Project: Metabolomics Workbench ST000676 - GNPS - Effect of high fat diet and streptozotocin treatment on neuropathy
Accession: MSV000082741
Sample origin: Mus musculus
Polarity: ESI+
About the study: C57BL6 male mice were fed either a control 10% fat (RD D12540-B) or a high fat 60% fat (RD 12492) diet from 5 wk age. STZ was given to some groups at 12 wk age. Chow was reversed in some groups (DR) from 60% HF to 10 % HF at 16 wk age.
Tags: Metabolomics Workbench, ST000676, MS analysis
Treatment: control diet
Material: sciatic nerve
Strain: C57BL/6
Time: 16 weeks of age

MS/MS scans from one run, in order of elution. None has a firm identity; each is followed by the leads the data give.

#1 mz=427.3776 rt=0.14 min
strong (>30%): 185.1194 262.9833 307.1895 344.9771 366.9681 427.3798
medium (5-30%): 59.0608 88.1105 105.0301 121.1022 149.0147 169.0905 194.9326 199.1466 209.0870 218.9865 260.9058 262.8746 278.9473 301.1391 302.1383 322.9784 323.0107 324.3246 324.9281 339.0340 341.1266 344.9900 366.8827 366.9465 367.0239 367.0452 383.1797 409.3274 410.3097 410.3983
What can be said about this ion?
Tentative composition C26H51O4+. Another ion of the same compound would help confirm this.

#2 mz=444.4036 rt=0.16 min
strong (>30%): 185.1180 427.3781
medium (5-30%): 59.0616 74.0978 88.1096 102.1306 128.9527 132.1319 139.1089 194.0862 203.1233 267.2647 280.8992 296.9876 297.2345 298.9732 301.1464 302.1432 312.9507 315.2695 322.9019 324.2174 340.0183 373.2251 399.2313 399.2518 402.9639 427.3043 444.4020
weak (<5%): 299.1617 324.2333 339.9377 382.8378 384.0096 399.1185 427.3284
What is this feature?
Tentative composition C26H54NO4+.
Assigned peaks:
- 444.4020 precursor
- 427.3781 C26H51O4+
- 185.1180 C10H17O3+
Structure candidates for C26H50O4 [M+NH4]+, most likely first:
- Dioctyl sebacate, CCCCCCCCOC(=O)CCCCCCCCC(=O)OCCCCCCCC (0.09)
- CCCCCCCCCCCCCCCC(=O)OC(CCCCCCCC)C(=O)O (in silico) (0.05)
- 2-(acetyloxy)tetracosanoic acid, CCCCCCCCCCCCCCCCCCCCCCC(OC(C)=O)C(=O)O (0.03)
- something else (0.83)

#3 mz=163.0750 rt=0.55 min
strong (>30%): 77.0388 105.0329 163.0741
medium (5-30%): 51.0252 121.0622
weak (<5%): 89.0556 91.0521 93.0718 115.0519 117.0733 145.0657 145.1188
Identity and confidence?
Tentative composition C10H11O2+. May be an in-source fragment.
Assigned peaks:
- 163.0741 precursor
- 105.0329 C7H5O+
- 77.0388 C6H5+

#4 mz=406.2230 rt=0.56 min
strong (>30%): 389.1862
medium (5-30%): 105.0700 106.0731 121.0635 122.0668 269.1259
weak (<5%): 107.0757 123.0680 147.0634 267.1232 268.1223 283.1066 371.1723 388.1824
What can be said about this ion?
Small ions: 105.0700 C8H9+.

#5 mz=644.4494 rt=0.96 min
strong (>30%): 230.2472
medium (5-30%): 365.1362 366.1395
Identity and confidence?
Candidate ion formulas, none certain: C38H62NO7+ (58% of fragment height).

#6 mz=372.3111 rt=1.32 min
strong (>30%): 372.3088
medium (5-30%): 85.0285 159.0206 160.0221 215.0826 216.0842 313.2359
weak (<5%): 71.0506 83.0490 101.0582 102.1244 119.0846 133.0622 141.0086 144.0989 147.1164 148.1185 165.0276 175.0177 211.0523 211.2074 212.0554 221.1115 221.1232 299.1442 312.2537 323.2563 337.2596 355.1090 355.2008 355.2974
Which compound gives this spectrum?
Tentative composition C21H42NO4+. This spectrum alone may not be enough to confirm it.

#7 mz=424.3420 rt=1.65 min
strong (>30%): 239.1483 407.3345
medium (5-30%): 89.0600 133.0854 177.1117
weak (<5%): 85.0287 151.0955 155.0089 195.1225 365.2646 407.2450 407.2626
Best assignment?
Tentative composition C25H46NO4+. This spectrum alone may not be enough to confirm it.

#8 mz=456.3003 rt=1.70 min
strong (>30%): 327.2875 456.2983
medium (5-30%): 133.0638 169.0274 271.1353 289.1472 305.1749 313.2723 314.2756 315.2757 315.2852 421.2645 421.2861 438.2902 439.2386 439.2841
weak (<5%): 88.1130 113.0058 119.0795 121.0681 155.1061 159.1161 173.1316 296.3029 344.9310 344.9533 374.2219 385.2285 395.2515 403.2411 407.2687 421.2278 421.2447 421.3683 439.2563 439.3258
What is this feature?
Neutral losses: H2O to 438.2902, H2O + NH3 to 421.2645. Small ions: 88.1130 C5H14N+.

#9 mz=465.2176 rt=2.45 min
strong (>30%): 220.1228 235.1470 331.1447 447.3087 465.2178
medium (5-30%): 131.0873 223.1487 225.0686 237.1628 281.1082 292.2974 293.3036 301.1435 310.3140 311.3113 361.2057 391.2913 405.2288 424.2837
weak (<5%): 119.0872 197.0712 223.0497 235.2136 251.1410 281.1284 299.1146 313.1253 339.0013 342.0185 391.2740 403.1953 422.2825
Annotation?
Candidate ion formulas, none certain: C30H29N2O3+ (55% of fragment height).

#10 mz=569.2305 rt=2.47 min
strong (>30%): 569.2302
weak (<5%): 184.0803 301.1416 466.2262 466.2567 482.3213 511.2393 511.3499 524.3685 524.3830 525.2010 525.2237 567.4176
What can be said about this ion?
Tentative composition C33H38KO6+. Another ion of the same compound would help confirm this.

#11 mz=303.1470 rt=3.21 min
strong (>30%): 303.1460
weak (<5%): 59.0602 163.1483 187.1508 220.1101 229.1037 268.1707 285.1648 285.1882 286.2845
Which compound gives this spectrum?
Small ions: 163.1483 C12H19+, 59.0602 C2H7N2+.

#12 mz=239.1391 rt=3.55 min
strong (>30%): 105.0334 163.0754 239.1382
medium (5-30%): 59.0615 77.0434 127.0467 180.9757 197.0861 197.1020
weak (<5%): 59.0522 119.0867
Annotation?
Tentative composition C12H19N2O3+. Another ion of the same compound would help confirm this.
Assigned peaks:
- 239.1382 precursor
- 163.0754 C10H11O2+
- 105.0334 C7H5O+

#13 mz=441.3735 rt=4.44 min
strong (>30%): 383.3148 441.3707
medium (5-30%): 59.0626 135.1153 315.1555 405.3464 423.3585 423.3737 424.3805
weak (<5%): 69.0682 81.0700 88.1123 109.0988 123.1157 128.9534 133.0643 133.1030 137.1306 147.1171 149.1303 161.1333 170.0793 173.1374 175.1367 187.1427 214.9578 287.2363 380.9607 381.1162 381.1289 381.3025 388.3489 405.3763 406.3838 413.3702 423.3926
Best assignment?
Tentative composition C30H49O2+.

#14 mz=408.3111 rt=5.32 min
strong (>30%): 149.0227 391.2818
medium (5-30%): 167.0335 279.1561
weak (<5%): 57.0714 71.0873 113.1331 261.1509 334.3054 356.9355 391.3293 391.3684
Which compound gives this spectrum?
C24H42NO4+; most likely C24H38O4 as [M+NH4]+. No structure assigned.
Assigned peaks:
- 391.2818 C24H39O4+
- 167.0335 C8H7O4+
- 149.0227 C8H5O3+
Structure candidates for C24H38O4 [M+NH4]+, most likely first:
- Bis(2-ethylhexyl) terephthalate, CCCCC(CC)COC(=O)c1ccc(C(=O)OCC(CC)CCCC)cc1 (0.30)
- bis(2-ethylhexyl) benzene-1,3-dicarboxylate, CCCCC(CC)COC(=O)c1cccc(C(=O)OCC(CC)CCCC)c1 (0.09)
- dioctyl benzene-1,4-dicarboxylate, CCCCCCCCOC(=O)c1ccc(C(=O)OCCCCCCCC)cc1 (0.06)
- bis(6-methylheptyl) benzene-1,3-dicarboxylate, CC(C)CCCCCOC(=O)c1cccc(C(=O)OCCCCCC(C)C)c1 (0.04)
- dioctyl benzene-1,3-dicarboxylate, CCCCCCCCOC(=O)c1cccc(C(=O)OCCCCCCCC)c1 (0.04)
- something else (0.47)

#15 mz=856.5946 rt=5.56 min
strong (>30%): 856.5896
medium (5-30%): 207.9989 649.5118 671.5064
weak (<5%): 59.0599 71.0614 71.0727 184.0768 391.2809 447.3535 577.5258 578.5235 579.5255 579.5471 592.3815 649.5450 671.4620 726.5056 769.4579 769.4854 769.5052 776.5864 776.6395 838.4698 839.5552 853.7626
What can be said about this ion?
Neutral losses: SO3 to 776.6395. Small ions: 71.0614 C3H7N2+, 59.0599 C2H7N2+.

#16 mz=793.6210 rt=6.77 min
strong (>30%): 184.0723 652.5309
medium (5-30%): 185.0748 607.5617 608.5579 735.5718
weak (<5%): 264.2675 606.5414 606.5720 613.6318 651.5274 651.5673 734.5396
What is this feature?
A weak lead: SM 41:5;O2, C46H85N2O6P, [M+H]+.
Assigned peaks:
- 735.5718 C44H80O6P+
- 184.0723 C5H15NO4P+
